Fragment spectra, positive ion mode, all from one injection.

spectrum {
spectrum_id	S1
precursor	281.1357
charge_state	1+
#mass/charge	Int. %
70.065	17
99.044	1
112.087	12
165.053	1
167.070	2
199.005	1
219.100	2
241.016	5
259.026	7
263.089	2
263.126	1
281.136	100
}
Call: By mass alone: 112.087 C5H10N3+, 70.065 C4H8N+. Often a marker: 70.065 (proline immonium); isomers are possible. Elutes at 2.4 min.

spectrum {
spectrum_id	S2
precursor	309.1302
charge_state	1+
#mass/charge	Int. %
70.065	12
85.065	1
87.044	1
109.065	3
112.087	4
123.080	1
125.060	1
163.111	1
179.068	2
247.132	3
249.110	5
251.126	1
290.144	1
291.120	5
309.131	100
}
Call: Mass differences fit H2O to 291.120, C2H4O2 to 249.110. Tentative formulas, best first: C12H17N6O4+ (score 0.71, explains 87%). If right, neutral C12H16N6O4, [M+H]+. Assuming C12H17N6O4+: peaks explained: 291.120 C12H15N6O3+, 251.126 C10H15N6O2+, 249.110 C10H13N6O2+, 179.068 C6H7N6O+, 125.060 C7H9O2+, 123.080 C8H11O+, 112.087 C5H10N3+, 109.065 C7H9O+, 87.044 C4H7O2+, 85.065 C5H9O+, 70.065 C4H8N+. Elutes at 2.4 min.

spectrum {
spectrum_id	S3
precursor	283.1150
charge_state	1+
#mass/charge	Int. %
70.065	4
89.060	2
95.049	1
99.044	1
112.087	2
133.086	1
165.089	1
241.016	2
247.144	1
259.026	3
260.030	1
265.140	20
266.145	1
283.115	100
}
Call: By mass alone: 112.087 C5H10N3+, 89.060 C4H9O2+, 70.065 C4H8N+. Often a marker: 70.065 (proline immonium); isomers are possible. Elutes at 2.4 min.

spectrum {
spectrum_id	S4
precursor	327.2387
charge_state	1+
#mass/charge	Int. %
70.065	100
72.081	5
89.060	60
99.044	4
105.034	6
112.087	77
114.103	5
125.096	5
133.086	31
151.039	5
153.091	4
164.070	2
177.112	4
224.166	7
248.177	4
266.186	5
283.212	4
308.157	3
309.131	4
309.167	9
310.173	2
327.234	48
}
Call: By mass alone: 125.096 C8H13O+, 114.103 C5H12N3+, 112.087 C5H10N3+, 89.060 C4H9O2+, 72.081 C4H10N+, 70.065 C4H8N+. Often a marker: 89.060 (polyethylene glycol unit), 70.065 (proline immonium); isomers are possible. Elutes at 2.4 min.

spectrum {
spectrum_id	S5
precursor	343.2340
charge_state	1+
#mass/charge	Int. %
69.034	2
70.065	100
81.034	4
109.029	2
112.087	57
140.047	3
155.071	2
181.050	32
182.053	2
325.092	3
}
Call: By mass alone: 112.087 C5H10N3+, 70.065 C4H8N+. Often a marker: 70.065 (proline immonium); isomers are possible. Elutes at 2.5 min.

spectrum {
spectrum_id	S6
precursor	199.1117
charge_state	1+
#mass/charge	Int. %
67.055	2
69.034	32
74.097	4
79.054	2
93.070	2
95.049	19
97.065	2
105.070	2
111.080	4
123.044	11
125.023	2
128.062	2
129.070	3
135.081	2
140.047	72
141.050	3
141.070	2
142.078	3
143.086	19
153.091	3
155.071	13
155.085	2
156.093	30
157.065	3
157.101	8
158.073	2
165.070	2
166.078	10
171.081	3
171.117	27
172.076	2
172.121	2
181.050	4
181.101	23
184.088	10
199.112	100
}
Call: Ion formula C14H15O+; adduct and structure open. (p = 1.00). Elutes at 2.6 min.
Peaks: 69.034 = C4H5O+; 95.049 = C6H7O+; 111.080 = C7H11O+ (loss of C7H4); 129.070 = C10H9+ (loss of C4H6O); 143.086 = C11H11+ (loss of C3H4O); 156.093 = C12H12+•; 157.065 = C11H9O+ (loss of C3H6); 157.101 = C12H13+ (loss of C2H2O); 166.078 = C13H10+•; 171.081 = C12H11O+ (loss of C2H4); 171.117 = C13H15+ (loss of CO); 181.101 = C14H13+ (loss of H2O); 184.088 = C13H12O+•; 199.112 = C14H15O+ precursor

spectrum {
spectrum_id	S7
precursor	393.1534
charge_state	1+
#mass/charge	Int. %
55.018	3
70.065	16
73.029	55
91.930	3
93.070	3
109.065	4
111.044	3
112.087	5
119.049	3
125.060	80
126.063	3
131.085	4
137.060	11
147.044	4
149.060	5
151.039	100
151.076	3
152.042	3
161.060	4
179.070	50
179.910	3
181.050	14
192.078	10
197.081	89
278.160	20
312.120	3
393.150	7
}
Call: The ion at 197.081 would be the monomer if this is a proton-bound dimer. By mass alone: 125.060 C7H9O2+, 73.029 C3H5O2+, 70.065 C4H8N+. Often a marker: 70.065 (proline immonium); isomers are possible. Tentative formulas, best first: C14H26N4O7P+ (score 0.17, explains 100%). Elutes at 2.6 min.

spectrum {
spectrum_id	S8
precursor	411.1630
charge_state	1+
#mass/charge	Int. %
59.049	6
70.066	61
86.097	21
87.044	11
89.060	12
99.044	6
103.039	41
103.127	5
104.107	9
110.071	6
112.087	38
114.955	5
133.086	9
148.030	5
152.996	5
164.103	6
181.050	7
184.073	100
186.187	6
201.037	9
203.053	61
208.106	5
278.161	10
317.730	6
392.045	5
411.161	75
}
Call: By mass alone: 133.086 C6H13O3+, 112.087 C5H10N3+, 110.071 C5H8N3+, 104.107 C5H14NO+, 103.039 C4H7O3+, 99.044 C5H7O2+, 89.060 C4H9O2+, 87.044 C4H7O2+, 86.097 C5H12N+, 70.066 C4H8N+, 59.049 C3H7O+. Often a marker: 70.066 (proline immonium); isomers are possible. Elutes at 2.6 min.

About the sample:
Mass spectrometer: Q Exactive
Run type: blank
Method: C18 RP-UHPLC Q Exactive positive
Project: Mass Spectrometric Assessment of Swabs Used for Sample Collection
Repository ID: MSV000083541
